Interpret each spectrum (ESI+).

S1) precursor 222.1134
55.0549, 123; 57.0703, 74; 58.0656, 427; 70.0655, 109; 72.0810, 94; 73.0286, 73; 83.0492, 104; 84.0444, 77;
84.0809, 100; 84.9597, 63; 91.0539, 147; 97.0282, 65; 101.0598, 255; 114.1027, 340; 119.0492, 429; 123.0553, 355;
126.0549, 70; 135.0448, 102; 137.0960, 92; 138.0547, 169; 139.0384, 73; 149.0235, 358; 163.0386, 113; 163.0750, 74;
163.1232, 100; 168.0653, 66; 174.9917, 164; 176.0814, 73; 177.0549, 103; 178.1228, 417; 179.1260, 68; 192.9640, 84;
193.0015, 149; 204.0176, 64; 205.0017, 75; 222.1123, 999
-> Best ion formula, uncertain: C12H16NO3+. Confidence 0.57. Eluted at 21 s.
Assigned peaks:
- m/z 222.1123 precursor
- m/z 178.1228 C11H16NO+ loss of CO2
- m/z 177.0549 C10H9O3+ loss of C2H7N
- m/z 168.0653 C8H10NO3+ loss of C4H6
- m/z 163.0750 C10H11O2+ loss of C2H5NO
- m/z 163.0386 C9H7O3+ loss of C3H9N
- m/z 149.0235 C8H5O3+ loss of C4H11N
- m/z 139.0384 C7H7O3+ loss of C5H9N
- m/z 138.0547 C7H8NO2+ loss of C5H8O
- m/z 137.0960 C9H13O+ loss of C3H3NO2
- m/z 135.0448 C8H7O2+ loss of C4H9NO
- m/z 126.0549 C6H8NO2+ loss of C6H8O
- m/z 119.0492 C8H7O+ loss of C4H9NO2
- m/z 101.0598 C5H9O2+ loss of C7H7NO
- m/z 97.0282 C5H5O2+ loss of C7H11NO
- m/z 91.0539 C7H7+ loss of C5H9NO3
- m/z 84.0809 C5H10N+ loss of C7H6O3
- m/z 84.0444 C4H6NO+ loss of C8H10O2
- m/z 83.0492 C5H7O+ loss of C7H9NO2
- m/z 73.0286 C3H5O2+ loss of C9H11NO
- m/z 72.0810 C4H10N+ loss of C8H6O3
- m/z 70.0655 C4H8N+ loss of C8H8O3
- m/z 58.0656 C3H8N+ loss of C9H8O3
- m/z 57.0703 C4H9+ loss of C8H7NO3
- m/z 55.0549 C4H7+ loss of C8H9NO3

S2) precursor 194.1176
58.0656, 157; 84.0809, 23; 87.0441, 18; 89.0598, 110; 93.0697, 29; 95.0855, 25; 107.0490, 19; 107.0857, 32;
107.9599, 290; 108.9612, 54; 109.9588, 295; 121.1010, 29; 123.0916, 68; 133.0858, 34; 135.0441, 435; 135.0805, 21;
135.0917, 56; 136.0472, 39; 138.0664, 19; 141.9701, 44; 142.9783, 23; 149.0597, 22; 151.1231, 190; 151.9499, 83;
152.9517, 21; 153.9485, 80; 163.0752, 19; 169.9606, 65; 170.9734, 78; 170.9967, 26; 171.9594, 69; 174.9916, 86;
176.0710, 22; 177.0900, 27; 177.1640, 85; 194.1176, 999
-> Ion C11H16NO2+, likely [M+H]+ of C11H15NO2; structure open. Eluted at 25 s.

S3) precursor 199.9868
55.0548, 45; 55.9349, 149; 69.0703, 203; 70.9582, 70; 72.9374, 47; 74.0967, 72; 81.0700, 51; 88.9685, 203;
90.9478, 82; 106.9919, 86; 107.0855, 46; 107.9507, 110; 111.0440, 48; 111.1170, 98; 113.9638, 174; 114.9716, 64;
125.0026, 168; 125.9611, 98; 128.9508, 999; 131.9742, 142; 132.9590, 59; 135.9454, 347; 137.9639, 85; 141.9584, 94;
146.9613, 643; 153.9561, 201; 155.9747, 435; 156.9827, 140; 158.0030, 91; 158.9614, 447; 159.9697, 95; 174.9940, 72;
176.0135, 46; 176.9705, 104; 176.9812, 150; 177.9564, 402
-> Likely inorganic or metal-containing ion. Confidence 0.80. Eluted at 27 s.

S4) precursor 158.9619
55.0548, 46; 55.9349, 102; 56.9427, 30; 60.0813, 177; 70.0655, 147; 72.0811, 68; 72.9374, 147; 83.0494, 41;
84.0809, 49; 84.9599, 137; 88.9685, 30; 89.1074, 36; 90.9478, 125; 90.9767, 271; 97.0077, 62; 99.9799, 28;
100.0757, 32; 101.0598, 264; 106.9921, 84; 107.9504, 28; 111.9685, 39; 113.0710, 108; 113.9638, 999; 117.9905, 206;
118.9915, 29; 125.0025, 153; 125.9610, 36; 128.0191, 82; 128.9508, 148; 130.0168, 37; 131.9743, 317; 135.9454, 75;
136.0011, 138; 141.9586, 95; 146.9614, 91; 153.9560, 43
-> Likely inorganic or metal-containing ion. This scan alone may not settle the call. Confidence 0.77. Eluted at 15 s.

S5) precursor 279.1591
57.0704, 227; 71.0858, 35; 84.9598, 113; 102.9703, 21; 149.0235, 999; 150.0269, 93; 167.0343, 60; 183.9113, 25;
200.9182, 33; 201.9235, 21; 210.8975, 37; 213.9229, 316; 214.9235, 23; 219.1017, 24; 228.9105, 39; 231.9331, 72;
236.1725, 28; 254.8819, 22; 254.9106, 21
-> Composition C16H23O4+; not identified further. This scan alone may not settle the call. Confidence 0.94. Eluted at 3 s.
Assigned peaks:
- m/z 167.0343 C8H7O4+ loss of C8H16
- m/z 149.0235 C8H5O3+ loss of C8H18O
- m/z 57.0704 C4H9+
Possible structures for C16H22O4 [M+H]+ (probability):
- Diisobutyl phthalate, CC(C)COC(=O)c1ccccc1C(=O)OCC(C)C, p=6%
- Octyl hydrogen phthalate, CCCCCCCCOC(=O)c1ccccc1C(=O)O, p=4%
- Dibutyl phthalate, CCCCOC(=O)c1ccccc1C(=O)OCCCC, p=3%
- something else, p=87%

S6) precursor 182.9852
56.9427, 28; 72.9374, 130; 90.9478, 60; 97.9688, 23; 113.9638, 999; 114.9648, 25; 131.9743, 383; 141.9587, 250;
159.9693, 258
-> Likely inorganic or metal-containing ion. Confidence 0.80. Eluted at 15 s.

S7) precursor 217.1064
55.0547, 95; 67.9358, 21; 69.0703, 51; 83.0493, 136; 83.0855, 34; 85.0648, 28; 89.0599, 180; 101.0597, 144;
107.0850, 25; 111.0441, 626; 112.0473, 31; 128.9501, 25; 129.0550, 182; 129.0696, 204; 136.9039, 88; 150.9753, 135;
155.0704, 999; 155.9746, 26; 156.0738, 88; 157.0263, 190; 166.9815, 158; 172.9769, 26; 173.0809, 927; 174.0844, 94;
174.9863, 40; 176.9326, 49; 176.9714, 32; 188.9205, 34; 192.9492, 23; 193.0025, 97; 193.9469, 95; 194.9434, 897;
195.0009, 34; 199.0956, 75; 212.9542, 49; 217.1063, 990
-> Tentatively Lactone G (AA-DEG), O=C1CCCCC(=O)OCCOCCO1 or a related isomer (C10H16O5, [M+H]+). Confidence 0.58. Eluted at 3 s.
Assigned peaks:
- m/z 217.1063 precursor
- m/z 199.0956 C10H15O4+ loss of H2O
- m/z 173.0809 C8H13O4+ loss of C2H4O
- m/z 155.0704 C8H11O3+ loss of C2H6O2
- m/z 129.0550 C6H9O3+ loss of C4H8O2
- m/z 111.0441 C6H7O2+ loss of C4H10O3
- m/z 101.0597 C5H9O2+ loss of C5H8O3
- m/z 89.0599 C4H9O2+ loss of C6H8O3
- m/z 83.0493 C5H7O+ loss of C5H10O4
- m/z 69.0703 C5H9+ loss of C5H8O5
- m/z 55.0547 C4H7+ loss of C6H10O5
Possible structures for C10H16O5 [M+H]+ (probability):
- Lactone G (AA-DEG), O=C1CCCCC(=O)OCCOCCO1, p=37%
- something else, p=63%

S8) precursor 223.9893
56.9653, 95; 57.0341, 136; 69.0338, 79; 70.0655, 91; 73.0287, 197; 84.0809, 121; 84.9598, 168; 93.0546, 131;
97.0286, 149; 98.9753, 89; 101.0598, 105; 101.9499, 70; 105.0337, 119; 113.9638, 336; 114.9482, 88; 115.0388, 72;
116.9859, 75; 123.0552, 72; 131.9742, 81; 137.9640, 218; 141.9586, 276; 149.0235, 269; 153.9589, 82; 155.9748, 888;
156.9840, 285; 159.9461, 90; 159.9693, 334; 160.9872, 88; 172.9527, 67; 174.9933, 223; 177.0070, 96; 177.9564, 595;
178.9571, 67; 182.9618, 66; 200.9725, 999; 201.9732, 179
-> Likely inorganic or metal-containing ion. Confidence 0.80. Eluted at 19 s.

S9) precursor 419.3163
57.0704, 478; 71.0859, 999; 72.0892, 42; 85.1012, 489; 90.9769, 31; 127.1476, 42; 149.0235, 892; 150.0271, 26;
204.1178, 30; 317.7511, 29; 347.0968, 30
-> Ion C26H43O4+, likely [M+H]+ of C26H42O4; structure open. Class: Benzene and substituted derivatives. Confidence 0.98. Eluted at 3 s.
Assigned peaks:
- m/z 149.0235 C8H5O3+
- m/z 127.1476 C9H19+
- m/z 85.1012 C6H13+
- m/z 71.0859 C5H11+
- m/z 57.0704 C4H9+
Possible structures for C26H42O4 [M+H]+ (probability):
- Diisononyl phthalate, CC(C)CCCCCCOC(=O)c1ccccc1C(=O)OCCCCCCC(C)C, p=30%
- Bis(3,5,5-trimethylhexyl) phthalate, CC(CCOC(=O)c1ccccc1C(=O)OCCC(C)CC(C)(C)C)CC(C)(C)C, p=5%
- bis(2,4-dimethylheptyl) benzene-1,2-dicarboxylate, CCCC(C)CC(C)COC(=O)c1ccccc1C(=O)OCC(C)CC(C)CCC, p=3%
- something else, p=62%

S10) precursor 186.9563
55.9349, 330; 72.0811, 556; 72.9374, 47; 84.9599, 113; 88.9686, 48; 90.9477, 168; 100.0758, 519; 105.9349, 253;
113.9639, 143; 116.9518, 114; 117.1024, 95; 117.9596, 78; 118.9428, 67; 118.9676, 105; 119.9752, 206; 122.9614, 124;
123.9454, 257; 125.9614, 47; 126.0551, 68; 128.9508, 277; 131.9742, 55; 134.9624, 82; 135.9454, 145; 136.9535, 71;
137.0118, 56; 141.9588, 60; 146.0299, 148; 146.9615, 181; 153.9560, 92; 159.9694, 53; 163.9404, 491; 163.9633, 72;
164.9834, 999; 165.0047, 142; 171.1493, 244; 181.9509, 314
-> Likely inorganic or metal-containing ion. Confidence 0.80. Eluted at 14 s.

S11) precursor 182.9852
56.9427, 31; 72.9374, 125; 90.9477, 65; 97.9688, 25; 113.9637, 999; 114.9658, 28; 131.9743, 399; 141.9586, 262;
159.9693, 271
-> Likely inorganic or metal-containing ion. Confidence 0.80. Eluted at 4 s.

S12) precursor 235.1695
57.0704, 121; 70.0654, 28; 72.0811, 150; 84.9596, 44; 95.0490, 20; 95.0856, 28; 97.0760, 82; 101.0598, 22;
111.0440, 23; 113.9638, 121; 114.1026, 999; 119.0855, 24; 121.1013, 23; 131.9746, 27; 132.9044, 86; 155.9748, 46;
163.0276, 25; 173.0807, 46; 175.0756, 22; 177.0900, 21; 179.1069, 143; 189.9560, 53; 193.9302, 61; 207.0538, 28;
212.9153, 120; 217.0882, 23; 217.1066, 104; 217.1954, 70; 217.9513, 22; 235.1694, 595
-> Composition C15H23O2+; not identified further. This scan alone may not settle the call. Eluted at 26 s.

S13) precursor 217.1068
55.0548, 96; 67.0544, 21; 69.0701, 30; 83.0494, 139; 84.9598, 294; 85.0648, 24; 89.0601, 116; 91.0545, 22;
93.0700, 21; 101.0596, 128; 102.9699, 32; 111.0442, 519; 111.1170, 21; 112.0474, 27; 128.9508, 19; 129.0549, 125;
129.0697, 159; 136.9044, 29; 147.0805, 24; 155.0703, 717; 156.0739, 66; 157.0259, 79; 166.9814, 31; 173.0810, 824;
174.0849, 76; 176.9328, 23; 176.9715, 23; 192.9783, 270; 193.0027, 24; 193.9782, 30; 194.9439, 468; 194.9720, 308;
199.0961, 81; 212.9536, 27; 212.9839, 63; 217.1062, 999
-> Tentatively Lactone G (AA-DEG), O=C1CCCCC(=O)OCCOCCO1 or a related isomer (C10H16O5, [M+H]+). Confidence 0.57. Eluted at 13 s.
Assigned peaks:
- m/z 217.1062 precursor
- m/z 199.0961 C10H15O4+ loss of H2O
- m/z 173.0810 C8H13O4+ loss of C2H4O
- m/z 155.0703 C8H11O3+ loss of C2H6O2
- m/z 129.0549 C6H9O3+ loss of C4H8O2
- m/z 111.0442 C6H7O2+ loss of C4H10O3
- m/z 101.0596 C5H9O2+ loss of C5H8O3
- m/z 89.0601 C4H9O2+ loss of C6H8O3
- m/z 83.0494 C5H7O+ loss of C5H10O4
- m/z 55.0548 C4H7+ loss of C6H10O5
Possible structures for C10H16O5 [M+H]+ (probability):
- Lactone G (AA-DEG), O=C1CCCCC(=O)OCCOCCO1, p=36%
- something else, p=64%

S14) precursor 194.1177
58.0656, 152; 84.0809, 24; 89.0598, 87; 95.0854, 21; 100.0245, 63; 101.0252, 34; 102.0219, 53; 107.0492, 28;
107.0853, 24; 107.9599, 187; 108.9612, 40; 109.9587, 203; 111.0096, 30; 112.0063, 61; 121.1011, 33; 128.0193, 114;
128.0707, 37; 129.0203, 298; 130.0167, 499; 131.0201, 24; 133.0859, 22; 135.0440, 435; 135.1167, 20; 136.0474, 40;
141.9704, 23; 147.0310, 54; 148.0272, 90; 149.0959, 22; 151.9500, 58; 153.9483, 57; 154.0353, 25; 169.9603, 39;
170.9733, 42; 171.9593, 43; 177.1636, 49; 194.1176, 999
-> Ion C11H16NO2+, likely [M+H]+ of C11H15NO2; structure open. Eluted at 14 s.

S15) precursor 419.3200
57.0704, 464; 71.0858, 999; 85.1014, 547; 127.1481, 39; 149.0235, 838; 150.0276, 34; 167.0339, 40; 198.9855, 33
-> Low-mass fragments fit 85.1014 C6H13+, 71.0858 C5H11+, 57.0704 C4H9+. Formula candidates: C23H47O4S+ (score 0.27, explains 95%). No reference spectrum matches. Eluted at 26 s.

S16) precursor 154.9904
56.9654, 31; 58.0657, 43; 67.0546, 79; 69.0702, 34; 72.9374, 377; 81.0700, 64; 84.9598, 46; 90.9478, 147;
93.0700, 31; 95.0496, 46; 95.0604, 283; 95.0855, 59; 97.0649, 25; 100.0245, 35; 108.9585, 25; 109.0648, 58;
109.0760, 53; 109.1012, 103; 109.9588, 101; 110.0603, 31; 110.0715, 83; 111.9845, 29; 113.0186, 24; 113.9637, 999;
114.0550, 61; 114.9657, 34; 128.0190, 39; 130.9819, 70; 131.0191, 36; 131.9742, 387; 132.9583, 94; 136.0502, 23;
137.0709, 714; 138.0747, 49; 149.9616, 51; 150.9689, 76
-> Probably not a sample metabolite as such: iron adduct ion, FeC4H7N2O+. Confidence 0.90. Eluted at 21 s.

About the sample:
Sample origin: Rattus norvegicus
Mass spectrometer: Q Exactive
Material: feces
Data set: ONR RatStudy
